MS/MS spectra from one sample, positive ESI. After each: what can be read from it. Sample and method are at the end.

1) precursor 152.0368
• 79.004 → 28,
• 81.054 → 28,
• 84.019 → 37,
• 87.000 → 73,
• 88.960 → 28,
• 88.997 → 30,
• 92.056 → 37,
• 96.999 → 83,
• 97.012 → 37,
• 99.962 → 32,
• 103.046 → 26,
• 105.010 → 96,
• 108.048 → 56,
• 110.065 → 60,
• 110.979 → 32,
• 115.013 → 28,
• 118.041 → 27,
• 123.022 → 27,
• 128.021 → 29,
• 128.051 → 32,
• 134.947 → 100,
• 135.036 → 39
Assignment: Losses from the precursor: CO2 to 108.048. Observed at 46 s.

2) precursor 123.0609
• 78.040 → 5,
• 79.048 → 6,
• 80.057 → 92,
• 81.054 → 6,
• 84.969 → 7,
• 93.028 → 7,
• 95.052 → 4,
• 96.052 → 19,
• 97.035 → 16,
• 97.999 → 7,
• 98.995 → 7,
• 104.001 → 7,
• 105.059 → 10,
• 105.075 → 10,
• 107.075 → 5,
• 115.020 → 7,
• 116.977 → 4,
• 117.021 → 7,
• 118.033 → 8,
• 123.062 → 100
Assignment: Losses from the precursor: HCN to 96.052, HNCO to 80.057. Observed at 141 s.

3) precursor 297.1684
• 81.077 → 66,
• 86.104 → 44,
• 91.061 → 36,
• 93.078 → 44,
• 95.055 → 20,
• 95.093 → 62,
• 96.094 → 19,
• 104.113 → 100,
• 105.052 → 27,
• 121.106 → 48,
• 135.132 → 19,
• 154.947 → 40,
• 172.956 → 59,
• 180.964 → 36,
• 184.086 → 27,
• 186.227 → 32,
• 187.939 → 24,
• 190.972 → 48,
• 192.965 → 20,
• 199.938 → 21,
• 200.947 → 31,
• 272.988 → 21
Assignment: Ion formula probably C16H25O5+. The call may need more than this one scan. Some main peaks are unassigned, so the spectrum may be mixed. Observed at 210 s.

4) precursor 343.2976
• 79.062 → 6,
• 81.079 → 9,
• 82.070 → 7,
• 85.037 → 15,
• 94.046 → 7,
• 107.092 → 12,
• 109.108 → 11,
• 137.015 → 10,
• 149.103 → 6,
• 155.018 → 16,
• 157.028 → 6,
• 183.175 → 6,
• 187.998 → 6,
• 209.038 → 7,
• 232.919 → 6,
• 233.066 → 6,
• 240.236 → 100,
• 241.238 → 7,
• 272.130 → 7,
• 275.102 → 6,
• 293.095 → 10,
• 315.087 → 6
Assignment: Ion formula probably C19H39N2O3+. Some main peaks are unassigned, so the spectrum may be mixed. Observed at 180 s.

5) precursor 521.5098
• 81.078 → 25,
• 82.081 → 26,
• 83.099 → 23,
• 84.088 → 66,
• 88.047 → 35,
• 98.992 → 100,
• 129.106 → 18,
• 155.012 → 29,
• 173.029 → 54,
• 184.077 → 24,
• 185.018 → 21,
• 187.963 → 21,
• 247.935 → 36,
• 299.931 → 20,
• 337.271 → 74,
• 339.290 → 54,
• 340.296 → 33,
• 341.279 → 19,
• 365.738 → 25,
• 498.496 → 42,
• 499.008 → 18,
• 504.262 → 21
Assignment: Unassigned. Observed at 181 s.

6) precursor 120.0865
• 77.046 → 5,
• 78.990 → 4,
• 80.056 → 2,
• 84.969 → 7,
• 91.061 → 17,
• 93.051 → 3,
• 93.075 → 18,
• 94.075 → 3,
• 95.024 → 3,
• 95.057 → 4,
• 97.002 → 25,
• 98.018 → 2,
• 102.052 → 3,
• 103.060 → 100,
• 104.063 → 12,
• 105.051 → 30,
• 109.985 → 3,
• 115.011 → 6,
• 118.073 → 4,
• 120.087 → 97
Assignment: Losses from the precursor: NH3 to 103.060, HCN to 93.075. Observed at 41 s.

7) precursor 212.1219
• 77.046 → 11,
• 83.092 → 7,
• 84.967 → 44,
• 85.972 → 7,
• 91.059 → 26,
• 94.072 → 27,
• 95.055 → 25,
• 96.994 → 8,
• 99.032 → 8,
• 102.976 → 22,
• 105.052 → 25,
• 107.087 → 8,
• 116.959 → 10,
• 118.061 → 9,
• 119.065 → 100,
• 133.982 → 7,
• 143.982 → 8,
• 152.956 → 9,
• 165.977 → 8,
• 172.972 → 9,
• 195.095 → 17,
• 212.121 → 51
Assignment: Losses from the precursor: NH3 to 195.095. Observed at 148 s.

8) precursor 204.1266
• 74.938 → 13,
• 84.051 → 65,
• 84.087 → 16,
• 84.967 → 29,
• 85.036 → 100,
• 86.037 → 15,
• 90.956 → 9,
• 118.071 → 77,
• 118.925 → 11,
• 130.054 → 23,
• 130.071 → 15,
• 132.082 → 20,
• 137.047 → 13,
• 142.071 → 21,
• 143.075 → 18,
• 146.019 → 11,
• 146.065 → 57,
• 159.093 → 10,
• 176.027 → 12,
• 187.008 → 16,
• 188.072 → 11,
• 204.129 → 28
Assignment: Unassigned. Observed at 32 s.

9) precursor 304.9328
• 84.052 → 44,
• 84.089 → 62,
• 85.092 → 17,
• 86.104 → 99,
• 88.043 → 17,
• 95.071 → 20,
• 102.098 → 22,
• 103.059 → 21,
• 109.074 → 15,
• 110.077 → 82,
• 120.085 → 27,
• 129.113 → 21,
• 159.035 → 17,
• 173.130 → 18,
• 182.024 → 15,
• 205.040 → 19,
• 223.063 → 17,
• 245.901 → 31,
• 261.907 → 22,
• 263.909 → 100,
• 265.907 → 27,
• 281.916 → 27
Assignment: Reads as inorganic or metal-containing ion. A better scan would help confirm this. Confidence 0.78. Observed at 141 s.

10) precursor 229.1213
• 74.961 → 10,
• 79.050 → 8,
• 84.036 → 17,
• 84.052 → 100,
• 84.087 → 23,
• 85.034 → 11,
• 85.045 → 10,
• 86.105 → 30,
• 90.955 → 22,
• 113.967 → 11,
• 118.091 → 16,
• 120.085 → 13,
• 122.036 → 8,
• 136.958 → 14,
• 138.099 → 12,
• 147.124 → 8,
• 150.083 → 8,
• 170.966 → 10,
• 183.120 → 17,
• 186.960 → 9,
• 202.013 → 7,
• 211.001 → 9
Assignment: Not annotated. Observed at 141 s.

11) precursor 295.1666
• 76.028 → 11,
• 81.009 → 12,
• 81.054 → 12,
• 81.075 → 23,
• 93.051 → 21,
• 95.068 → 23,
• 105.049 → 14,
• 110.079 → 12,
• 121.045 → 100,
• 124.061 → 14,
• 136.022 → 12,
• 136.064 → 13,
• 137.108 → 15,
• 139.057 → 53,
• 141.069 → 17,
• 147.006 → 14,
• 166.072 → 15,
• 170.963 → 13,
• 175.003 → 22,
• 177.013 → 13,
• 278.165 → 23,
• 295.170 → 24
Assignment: No annotation. Observed at 155 s.

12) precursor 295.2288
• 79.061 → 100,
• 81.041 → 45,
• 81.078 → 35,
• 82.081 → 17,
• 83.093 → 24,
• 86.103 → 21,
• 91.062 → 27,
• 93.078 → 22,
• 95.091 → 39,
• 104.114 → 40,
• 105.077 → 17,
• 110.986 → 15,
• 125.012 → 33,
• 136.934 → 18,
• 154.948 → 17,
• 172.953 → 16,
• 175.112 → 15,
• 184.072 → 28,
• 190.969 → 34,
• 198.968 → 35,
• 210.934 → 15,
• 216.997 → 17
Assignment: Unknown. Observed at 219 s.

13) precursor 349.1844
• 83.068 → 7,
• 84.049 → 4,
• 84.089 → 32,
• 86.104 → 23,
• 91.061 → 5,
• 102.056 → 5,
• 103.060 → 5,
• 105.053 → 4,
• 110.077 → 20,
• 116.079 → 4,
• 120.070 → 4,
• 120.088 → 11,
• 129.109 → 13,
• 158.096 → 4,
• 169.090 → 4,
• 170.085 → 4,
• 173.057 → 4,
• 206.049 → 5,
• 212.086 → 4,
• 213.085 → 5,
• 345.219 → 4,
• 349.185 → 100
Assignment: No confident match or formula. Observed at 144 s.

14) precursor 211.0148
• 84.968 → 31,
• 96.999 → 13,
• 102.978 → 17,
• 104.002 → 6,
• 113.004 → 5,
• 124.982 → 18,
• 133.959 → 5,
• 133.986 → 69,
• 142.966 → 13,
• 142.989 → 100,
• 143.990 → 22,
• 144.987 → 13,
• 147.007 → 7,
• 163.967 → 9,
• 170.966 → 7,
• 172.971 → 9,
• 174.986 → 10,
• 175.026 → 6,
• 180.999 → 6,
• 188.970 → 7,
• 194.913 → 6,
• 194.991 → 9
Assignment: Reads as inorganic or metal-containing ion. Confidence 0.80. Observed at 109 s.

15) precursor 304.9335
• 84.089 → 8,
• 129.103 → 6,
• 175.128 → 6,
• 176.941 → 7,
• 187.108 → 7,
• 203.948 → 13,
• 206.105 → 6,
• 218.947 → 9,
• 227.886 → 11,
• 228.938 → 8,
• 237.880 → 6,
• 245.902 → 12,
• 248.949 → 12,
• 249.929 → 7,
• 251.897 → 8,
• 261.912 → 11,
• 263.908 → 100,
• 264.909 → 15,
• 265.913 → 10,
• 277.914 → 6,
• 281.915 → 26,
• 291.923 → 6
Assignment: Reads as inorganic or metal-containing ion. A better scan would help confirm this. Confidence 0.78. Observed at 13 s.

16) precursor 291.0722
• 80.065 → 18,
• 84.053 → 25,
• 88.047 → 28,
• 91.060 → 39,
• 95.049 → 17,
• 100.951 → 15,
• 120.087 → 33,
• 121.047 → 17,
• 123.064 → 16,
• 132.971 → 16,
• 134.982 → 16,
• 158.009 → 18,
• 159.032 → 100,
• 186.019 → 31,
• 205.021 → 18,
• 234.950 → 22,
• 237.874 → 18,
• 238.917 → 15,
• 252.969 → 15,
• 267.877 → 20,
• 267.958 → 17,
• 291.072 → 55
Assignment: Losses from the precursor: C5H8O4 to 159.032. Observed at 37 s.

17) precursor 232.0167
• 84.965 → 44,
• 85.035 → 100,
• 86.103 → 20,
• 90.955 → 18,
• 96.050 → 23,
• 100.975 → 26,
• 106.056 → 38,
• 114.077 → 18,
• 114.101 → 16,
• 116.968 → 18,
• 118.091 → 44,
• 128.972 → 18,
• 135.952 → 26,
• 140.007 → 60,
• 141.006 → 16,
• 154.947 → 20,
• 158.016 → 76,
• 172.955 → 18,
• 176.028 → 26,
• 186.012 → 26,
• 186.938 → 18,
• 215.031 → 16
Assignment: Losses from the precursor: CH2O2 to 186.012, C2H2O3 to 158.016. Observed at 35 s.

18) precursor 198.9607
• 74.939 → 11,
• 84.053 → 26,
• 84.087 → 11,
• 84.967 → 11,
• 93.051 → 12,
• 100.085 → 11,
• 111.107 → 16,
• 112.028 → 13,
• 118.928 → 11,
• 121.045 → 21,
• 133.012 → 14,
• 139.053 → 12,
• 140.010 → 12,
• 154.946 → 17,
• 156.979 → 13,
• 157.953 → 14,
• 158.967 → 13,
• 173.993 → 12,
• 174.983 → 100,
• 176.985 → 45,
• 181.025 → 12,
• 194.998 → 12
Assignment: Ion formula probably C9H4KOS+. Some main peaks are unassigned, so the spectrum may be mixed. Observed at 39 s.

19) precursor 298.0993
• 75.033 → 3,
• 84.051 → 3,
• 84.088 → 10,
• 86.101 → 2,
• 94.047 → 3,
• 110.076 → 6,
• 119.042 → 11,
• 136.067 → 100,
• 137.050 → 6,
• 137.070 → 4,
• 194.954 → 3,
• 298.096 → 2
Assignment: Ion formula probably C11H16N5O3S+. A better scan would help confirm this. Confidence 0.57. Observed at 138 s.
Possible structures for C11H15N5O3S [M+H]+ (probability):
5'-methylthioadenosine, CSCC1OC(n2cnc3c(N)ncnc32)C(O)C1O: 0.12
other: 0.88

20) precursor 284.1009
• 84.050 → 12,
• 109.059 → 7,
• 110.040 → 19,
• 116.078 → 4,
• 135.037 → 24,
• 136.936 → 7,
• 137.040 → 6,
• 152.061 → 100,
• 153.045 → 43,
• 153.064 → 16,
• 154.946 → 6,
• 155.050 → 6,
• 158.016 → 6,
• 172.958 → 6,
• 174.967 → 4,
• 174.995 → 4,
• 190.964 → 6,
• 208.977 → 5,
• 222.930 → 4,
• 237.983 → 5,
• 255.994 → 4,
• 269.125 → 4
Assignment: Ion formula probably C10H14N5O5+. Some main peaks are unassigned, so the spectrum may be mixed. Observed at 36 s.

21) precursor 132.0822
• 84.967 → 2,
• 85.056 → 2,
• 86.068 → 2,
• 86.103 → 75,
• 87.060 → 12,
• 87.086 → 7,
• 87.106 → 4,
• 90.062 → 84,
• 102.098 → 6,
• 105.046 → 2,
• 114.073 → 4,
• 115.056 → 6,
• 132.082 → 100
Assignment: Losses from the precursor: CH3NO to 87.060. Observed at 20 s.

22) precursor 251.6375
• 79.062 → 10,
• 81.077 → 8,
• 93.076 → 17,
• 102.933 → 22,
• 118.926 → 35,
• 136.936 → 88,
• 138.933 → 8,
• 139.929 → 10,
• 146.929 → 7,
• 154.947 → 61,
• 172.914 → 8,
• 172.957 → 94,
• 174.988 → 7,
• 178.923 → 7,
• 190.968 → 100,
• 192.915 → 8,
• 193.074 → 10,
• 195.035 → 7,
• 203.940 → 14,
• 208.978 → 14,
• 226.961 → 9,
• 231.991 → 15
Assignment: Reads as inorganic or metal-containing ion. Confidence 0.80. Observed at 218 s.

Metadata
Source: Mus musculus
MS platform: impact
Time: 8 weeks post-infection
Treatment: Leishmania major infection
Material: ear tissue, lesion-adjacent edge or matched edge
Extract: aqueous (50% methanol)
Data set: Leishmania major ear infection Apr 2017
Keywords: cutaneous leishmaniasis, ear
